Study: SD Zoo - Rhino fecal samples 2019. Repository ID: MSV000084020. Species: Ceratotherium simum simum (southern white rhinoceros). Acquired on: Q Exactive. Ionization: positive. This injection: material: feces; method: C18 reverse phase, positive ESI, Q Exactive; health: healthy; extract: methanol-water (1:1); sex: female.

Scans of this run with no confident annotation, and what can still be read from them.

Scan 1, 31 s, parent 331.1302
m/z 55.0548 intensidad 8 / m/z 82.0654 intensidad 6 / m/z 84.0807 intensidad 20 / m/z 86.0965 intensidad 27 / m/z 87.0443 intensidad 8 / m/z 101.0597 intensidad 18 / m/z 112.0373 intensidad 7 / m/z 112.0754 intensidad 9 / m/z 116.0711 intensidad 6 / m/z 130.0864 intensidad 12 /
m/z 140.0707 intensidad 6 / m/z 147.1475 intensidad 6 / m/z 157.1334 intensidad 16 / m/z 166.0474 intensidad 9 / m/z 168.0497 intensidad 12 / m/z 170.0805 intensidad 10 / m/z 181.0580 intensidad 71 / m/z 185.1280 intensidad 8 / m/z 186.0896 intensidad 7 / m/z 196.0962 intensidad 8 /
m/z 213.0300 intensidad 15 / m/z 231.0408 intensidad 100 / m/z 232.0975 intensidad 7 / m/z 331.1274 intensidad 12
By mass alone: 157.1334 C8H17N2O+, 140.0707 C7H10NO2+, 130.0864 C6H12NO2+, 116.0711 C5H10NO2+, 112.0754 C6H10NO+, 101.0597 C5H9O2+, 87.0443 C4H7O2+, 86.0965 C5H12N+, 84.0807 C5H10N+, 82.0654 C5H8N+, 55.0548 C4H7+.

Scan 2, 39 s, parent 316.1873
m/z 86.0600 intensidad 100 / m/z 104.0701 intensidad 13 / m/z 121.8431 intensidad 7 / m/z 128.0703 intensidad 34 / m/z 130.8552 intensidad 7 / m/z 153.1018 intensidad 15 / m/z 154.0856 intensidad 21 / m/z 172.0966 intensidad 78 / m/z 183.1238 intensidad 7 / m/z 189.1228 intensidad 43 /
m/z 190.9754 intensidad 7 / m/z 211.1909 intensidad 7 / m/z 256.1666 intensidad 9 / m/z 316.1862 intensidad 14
By mass alone: 172.0966 C8H14NO3+, 153.1018 C8H13N2O+, 128.0703 C6H10NO2+, 104.0701 C4H10NO2+, 86.0600 C4H8NO+.

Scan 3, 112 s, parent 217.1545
m/z 55.8926 intensidad 4 / m/z 72.0810 intensidad 100 = C4H10N+ (loss of C6H11NO3) / m/z 84.0744 intensidad 4 / m/z 88.8646 intensidad 4 / m/z 144.0803 intensidad 32 / m/z 157.0258 intensidad 22 / m/z 158.0293 intensidad 9
Best ion formula, uncertain: C10H21N2O3+. The call may need more than this one scan. Estimated probability 0.69.

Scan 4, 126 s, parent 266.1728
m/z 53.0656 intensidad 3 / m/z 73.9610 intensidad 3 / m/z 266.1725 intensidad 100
Best ion formula, uncertain: C13H25NNaO3+. Another ion of the same compound would help confirm this.

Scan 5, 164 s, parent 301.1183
m/z 55.0547 intensidad 4 / m/z 62.0605 intensidad 4 / m/z 67.0951 intensidad 4 / m/z 81.0698 intensidad 7 = C6H9+ / m/z 84.0809 intensidad 11 = C5H10N+ / m/z 99.0441 intensidad 4 = C5H7O2+ / m/z 102.0913 intensidad 26 / m/z 114.0545 intensidad 7 = C5H8NO2+ (loss of C11H9NO2) / m/z 119.0492 intensidad 6 = C8H7O+ (loss of C8H10N2O3) / m/z 123.1167 intensidad 18 /
m/z 128.0703 intensidad 15 = C6H10NO2+ (loss of C10H7NO2) / m/z 143.1181 intensidad 4 / m/z 159.0647 intensidad 8 = C7H11O4+ (loss of C9H6N2) / m/z 184.0760 intensidad 6 = C12H10NO+ (loss of C4H7NO3) / m/z 193.1385 intensidad 17 / m/z 201.1022 intensidad 13 = C12H13N2O+ (loss of C4H4O3) / m/z 202.1069 intensidad 7 / m/z 215.1171 intensidad 5 = C13H15N2O+ (loss of C3H2O3) / m/z 216.1224 intensidad 7 / m/z 229.0969 intensidad 80 = C13H13N2O2+ (loss of C3H4O2) /
m/z 239.1180 intensidad 6 = C15H15N2O+ (loss of CH2O3) / m/z 243.1124 intensidad 11 = C14H15N2O2+ (loss of C2H2O2) / m/z 254.1740 intensidad 5 / m/z 255.1133 intensidad 6 = C15H15N2O2+ (loss of CH2O2) / m/z 271.1078 intensidad 100 = C15H15N2O3+ (loss of CH2O) / m/z 271.1348 intensidad 4 / m/z 272.1124 intensidad 10 / m/z 273.1237 intensidad 6 = C15H17N2O3+ (loss of CO) / m/z 283.1008 intensidad 5 / m/z 301.1198 intensidad 31 = precursor
Best ion formula, uncertain: C16H17N2O4+. Another ion of the same compound would help confirm this. Estimated probability 0.70.

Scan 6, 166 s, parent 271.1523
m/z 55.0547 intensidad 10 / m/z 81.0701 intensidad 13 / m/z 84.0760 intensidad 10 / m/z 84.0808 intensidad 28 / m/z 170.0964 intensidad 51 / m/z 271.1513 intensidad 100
By mass alone: 84.0808 C5H10N+, 81.0701 C6H9+, 55.0547 C4H7+.

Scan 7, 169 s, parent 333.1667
m/z 60.0559 intensidad 3 / m/z 132.0443 intensidad 4 / m/z 245.0918 intensidad 12 = C13H13N2O3+ (loss of C2H8N4) / m/z 259.1188 intensidad 42 = C13H15N4O2+ (loss of C2H6N2O) / m/z 260.1219 intensidad 3 / m/z 284.1133 intensidad 5 = C14H14N5O2+ (loss of CH7NO) / m/z 291.1449 intensidad 100 = C14H19N4O3+ (loss of CH2N2) / m/z 292.1480 intensidad 9 / m/z 302.1244 intensidad 53 = C14H16N5O3+ (loss of CH5N) / m/z 303.1277 intensidad 5 /
m/z 316.1403 intensidad 4 = C15H18N5O3+ (loss of NH3) / m/z 333.1666 intensidad 67 = precursor
Ion C15H21N6O3+, likely [M+H]+ of C15H20N6O3; structure open. Estimated probability 0.70.

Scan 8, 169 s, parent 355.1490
m/z 82.0652 intensidad 10 = C5H8N+ / m/z 84.0808 intensidad 14 = C5H10N+ / m/z 130.0864 intensidad 3 / m/z 291.2062 intensidad 3 / m/z 309.2163 intensidad 5 / m/z 338.1220 intensidad 100 = C15H17N5NaO3+ (loss of NH3) / m/z 339.1249 intensidad 8 / m/z 355.1475 intensidad 26 = precursor
Best ion formula, uncertain: C15H20N6NaO3+. Another ion of the same compound would help confirm this. Estimated probability 0.69.
